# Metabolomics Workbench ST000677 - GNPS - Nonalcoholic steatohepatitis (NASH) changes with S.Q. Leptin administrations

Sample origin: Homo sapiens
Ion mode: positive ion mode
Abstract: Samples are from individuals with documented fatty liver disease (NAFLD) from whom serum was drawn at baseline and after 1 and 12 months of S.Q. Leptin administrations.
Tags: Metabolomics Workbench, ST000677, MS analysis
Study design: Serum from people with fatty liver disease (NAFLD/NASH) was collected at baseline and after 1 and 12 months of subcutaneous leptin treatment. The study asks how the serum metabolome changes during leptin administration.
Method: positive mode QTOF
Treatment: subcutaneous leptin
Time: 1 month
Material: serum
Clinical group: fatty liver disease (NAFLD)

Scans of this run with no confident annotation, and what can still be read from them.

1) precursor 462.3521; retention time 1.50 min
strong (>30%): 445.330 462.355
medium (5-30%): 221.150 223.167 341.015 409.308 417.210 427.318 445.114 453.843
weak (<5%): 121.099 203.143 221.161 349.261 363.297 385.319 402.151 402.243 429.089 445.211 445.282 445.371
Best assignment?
Ranked ion formulas (unconfirmed): C23H48N3O6+ (54% of fragment height). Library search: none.

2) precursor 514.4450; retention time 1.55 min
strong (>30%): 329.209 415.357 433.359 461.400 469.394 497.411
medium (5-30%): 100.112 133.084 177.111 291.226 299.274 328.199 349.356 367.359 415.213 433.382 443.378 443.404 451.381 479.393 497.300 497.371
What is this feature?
By mass alone: 100.112 C6H14N+. No confident formula. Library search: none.

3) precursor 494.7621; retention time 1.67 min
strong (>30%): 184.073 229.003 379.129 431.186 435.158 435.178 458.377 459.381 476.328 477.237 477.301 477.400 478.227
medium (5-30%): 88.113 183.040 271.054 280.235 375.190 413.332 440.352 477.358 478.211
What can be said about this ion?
By mass alone: 88.113 C5H14N+. No confident formula. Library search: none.

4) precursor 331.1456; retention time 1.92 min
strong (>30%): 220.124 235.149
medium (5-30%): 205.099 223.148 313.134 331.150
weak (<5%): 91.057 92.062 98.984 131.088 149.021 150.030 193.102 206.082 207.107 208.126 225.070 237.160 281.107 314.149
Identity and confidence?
Ranked ion formulas (unconfirmed): C18H20FN2O3+ (78% of fragment height). Top candidate: [M+H]+ of C18H19FN2O3. Under C18H20FN2O3+: fragments: 313.134 C18H18FN2O2+, 235.149 C15H20FO+, 205.099 C8H14FN2O3+. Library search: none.

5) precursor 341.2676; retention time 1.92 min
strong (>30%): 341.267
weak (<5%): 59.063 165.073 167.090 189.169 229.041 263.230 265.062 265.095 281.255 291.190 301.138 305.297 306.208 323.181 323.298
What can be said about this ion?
Tentative composition C18H38NaO4+. This ion alone may not settle the call.

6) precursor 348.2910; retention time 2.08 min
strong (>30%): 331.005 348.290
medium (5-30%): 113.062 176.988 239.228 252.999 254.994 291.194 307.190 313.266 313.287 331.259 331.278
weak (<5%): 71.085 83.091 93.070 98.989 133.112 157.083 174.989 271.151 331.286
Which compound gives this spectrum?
Tentative composition C22H38NO2+.

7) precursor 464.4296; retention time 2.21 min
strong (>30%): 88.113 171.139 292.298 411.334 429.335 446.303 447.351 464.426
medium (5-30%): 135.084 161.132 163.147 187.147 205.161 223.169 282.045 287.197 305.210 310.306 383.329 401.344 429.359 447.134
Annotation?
By mass alone: 163.147 C12H19+, 161.132 C12H17+, 88.113 C5H14N+. No confident formula. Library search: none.

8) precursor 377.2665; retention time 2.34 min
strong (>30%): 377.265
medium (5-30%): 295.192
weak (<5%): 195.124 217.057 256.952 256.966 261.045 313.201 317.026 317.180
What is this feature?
The ion is C21H38NaO4+. This ion alone may not settle the call.

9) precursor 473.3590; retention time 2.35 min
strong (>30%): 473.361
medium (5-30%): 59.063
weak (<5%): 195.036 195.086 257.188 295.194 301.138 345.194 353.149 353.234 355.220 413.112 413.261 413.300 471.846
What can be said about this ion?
Tentative composition C28H50NaO4+. This ion alone may not settle the call.

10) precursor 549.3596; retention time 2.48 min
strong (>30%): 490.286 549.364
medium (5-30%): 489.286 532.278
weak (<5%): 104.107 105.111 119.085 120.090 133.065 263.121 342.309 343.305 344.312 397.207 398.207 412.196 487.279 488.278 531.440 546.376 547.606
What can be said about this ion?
Mass differences fit C3H9N to 490.286. By mass alone: 119.085 C9H11+, 104.107 C5H14NO+. No confident formula. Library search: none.

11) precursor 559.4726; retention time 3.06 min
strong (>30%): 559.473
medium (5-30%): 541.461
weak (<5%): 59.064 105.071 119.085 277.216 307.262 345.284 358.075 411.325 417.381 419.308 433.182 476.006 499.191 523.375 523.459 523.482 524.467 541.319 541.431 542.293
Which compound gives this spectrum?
Tentative composition C36H63O4+.

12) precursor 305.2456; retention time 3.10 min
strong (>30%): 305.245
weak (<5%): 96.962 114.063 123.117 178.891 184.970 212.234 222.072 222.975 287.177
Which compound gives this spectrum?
The ion is C18H34NaO2+. This ion alone may not settle the call.

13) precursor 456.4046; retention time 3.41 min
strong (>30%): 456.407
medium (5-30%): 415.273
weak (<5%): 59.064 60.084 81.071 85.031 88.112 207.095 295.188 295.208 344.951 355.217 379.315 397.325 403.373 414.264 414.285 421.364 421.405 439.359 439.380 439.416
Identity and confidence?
Tentative composition C27H54NO4+.

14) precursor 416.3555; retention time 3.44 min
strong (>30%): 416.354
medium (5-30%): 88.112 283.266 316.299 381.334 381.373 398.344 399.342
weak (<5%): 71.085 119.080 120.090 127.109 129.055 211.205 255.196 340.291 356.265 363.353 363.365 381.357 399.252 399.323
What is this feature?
Mass differences fit H2O to 398.344. By mass alone: 129.055 C6H9O3+, 88.112 C5H14N+. No confident formula. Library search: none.

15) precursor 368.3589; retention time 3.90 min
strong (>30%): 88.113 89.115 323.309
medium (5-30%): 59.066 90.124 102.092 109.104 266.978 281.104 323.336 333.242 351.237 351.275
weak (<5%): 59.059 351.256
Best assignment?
By mass alone: 102.092 C5H12NO+, 88.113 C5H14N+. No confident formula. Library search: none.

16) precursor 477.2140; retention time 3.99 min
strong (>30%): 229.002 [C5H11O6P2+] 435.169 [C19H33O7P2+] 477.219 [C22H39O7P2+ (precursor)]
medium (5-30%): 117.008 147.020 [C5H8O3P+] 165.031 [C5H10O4P+] 183.041 361.103 379.108 [C15H25O7P2+] 417.160 [C19H31O6P2+]
weak (<5%): 159.020 271.043 335.186 372.940 416.901 417.337 417.382 442.318 445.386 459.369 460.267 460.285
What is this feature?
Tentative composition C22H39O7P2+. Estimated probability 0.74.

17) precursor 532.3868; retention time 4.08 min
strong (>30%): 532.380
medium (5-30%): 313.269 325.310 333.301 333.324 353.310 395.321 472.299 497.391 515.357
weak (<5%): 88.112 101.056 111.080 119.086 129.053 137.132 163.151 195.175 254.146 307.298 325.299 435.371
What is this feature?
By mass alone: 137.132 C10H17+, 119.086 C9H11+, 88.112 C5H14N+. No confident formula. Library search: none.

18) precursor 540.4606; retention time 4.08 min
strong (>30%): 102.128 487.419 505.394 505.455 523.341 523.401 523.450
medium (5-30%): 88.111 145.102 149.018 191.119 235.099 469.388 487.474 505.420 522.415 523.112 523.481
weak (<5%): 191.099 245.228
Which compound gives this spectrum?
By mass alone: 145.102 C11H13+, 102.128 C6H16N+, 88.111 C5H14N+. No confident formula. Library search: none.

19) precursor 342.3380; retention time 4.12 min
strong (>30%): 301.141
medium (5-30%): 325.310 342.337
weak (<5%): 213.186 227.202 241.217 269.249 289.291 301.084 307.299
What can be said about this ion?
Tentative composition C21H44NO2+. Much of the strong signal is not assigned to this ion.

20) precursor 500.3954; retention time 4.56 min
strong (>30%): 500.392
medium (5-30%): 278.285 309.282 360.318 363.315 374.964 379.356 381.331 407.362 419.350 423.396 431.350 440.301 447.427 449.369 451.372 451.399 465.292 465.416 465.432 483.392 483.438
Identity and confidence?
No confident formula. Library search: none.

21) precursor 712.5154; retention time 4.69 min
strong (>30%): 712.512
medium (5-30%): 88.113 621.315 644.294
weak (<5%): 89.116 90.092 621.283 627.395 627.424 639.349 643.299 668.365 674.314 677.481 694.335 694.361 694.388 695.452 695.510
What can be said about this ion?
By mass alone: 90.092 C4H12NO+, 88.113 C5H14N+. No confident formula. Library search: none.

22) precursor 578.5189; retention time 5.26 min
strong (>30%): 525.479 543.474 [C36H63O3+] 561.489 [C36H65O4+]
medium (5-30%): 109.102 [C8H13+] 279.234 301.137 405.366 414.273 507.452 543.350 543.448 561.407
weak (<5%): 107.081 279.247 301.144 321.273 417.357 449.350 518.342 525.333 560.488
Which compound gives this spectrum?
Likely formula C36H64O4 ([M+NH4]+, ion C36H68NO4+). Class: Fatty Acyls. Estimated probability 0.80.
Chance of each structure for C36H64O4 [M+NH4]+: CCCCCCC1C=CC(CCCCCCCC(=O)O)C(C=CCCCCCCCC(=O)O)C1CCCCCC, p=28%; CCCCCC1C=CC(CCCCCCCCC(=O)O)C(CC=CCCCCCCCC(=O)O)C1CCCCC, p=12%; CCCCCC=CCC1C(CCCCCC)C=CC(CCCCCCCC(=O)O)C1CCCCCCCC(=O)O, p=11%; CCCCCCCCC1C=CC(CCCCCC(=O)O)C(CC=CCCCCC(=O)O)C1CCCCCCCC, p=4%; CCCCCC=CC1C(CCCCC)C=CC(CCCCCCCCC(=O)O)C1CCCCCCCCC(=O)O, p=3%; something else, p=42%
